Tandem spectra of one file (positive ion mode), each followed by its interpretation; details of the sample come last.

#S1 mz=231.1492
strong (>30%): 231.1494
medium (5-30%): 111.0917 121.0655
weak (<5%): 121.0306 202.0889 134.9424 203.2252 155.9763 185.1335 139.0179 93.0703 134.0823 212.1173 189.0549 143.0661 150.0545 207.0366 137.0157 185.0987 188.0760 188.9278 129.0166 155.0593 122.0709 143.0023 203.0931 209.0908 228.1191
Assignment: Best ion formula, uncertain: C14H19N2O+. Observed at 2.7 min.

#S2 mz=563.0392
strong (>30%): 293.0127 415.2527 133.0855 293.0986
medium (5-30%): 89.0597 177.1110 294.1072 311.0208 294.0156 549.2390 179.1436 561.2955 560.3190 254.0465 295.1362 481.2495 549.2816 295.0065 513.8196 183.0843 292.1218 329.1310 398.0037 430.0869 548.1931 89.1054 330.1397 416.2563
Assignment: By mass alone: 133.0855 C6H13O3+, 89.0597 C4H9O2+. Commonly read as 133.0855 (polyethylene glycol unit), 89.0597 (polyethylene glycol unit), though other structures fit. No formula scored well. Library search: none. Observed at 2.7 min.

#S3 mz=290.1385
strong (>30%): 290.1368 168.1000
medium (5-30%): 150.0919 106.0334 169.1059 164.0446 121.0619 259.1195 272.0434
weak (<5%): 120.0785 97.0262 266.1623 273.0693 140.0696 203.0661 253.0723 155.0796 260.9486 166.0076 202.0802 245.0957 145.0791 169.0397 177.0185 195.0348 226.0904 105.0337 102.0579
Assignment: Best ion formula, uncertain: C16H20NO4+. Observed at 2.7 min.

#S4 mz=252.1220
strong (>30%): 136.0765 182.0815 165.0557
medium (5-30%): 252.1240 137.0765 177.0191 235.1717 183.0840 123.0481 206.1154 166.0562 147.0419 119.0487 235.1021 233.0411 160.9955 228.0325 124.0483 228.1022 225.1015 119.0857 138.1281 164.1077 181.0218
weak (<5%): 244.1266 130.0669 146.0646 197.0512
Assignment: Neutral losses: CH2O2 to 206.1154. By mass alone: 119.0857 C9H11+. No formula scored well. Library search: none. Observed at 2.8 min.

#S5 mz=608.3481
strong (>30%): 608.3477 [precursor] 459.2796 [C20H43O11+] 89.0591 [C4H9O2+] 133.0845
medium (5-30%): 593.2814 487.1176 366.1729 606.2838 221.1414 [C13H19NO2+•] 364.6572 480.2321 141.0845 177.1165 523.2682 137.0180 227.0901 [C11H15O5+] 278.1038 428.1158 606.1973 265.0385 [C5H13O12+] 325.0829 487.1648 270.0870 303.1832 375.1629 426.0870 593.1774 309.1853 [C21H25O2+]
Assignment: Ion C25H54NO15+, likely [M+NH4]+ of C25H50O15; structure open. Class: Organooxygen compounds. A better scan would help confirm this. Observed at 2.8 min.
Structure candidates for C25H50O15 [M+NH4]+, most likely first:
- OCCOCCOCCOCCOCCOCCOCCOCCOCCOCCOC1OCC(O)C(O)C1O (in silico) (0.10)
- OCCOCCOCCOCCOCCOCCOCCOCCOCCOCCOC1OC(CO)C(O)C1O (in silico) (0.04)
- O=C(O)OCCOCCOCCOCCOCCOCCOCCOCCOCCOCCOCCOCCO (0.03)
- not listed (0.83)

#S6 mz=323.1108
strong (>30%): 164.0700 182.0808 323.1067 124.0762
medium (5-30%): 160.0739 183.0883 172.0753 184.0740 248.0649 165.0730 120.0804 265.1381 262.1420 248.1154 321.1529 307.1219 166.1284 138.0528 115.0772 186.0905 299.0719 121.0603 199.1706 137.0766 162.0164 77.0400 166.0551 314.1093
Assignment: By mass alone: 120.0804 C8H10N+. No formula scored well. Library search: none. Observed at 2.9 min.

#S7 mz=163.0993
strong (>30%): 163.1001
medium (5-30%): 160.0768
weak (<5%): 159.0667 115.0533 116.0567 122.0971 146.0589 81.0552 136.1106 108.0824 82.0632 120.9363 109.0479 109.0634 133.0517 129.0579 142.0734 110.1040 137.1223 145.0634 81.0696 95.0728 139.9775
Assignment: No formula scored well. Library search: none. Observed at 3.0 min.

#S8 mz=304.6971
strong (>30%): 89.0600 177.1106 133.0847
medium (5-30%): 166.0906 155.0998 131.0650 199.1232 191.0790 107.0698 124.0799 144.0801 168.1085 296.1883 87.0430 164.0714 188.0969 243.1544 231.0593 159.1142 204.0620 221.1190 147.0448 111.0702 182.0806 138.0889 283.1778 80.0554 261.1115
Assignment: By mass alone: 89.0600 C4H9O2+. Commonly read as 89.0600 (polyethylene glycol unit), though other structures fit. No formula scored well. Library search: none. Observed at 3.1 min.

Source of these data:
Source: Homo sapiens
Mass spectrometer: maXis
Study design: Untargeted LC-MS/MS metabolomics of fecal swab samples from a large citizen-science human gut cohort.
Material: feces
Extract: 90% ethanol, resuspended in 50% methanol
Title: AmericanGut3K dataset
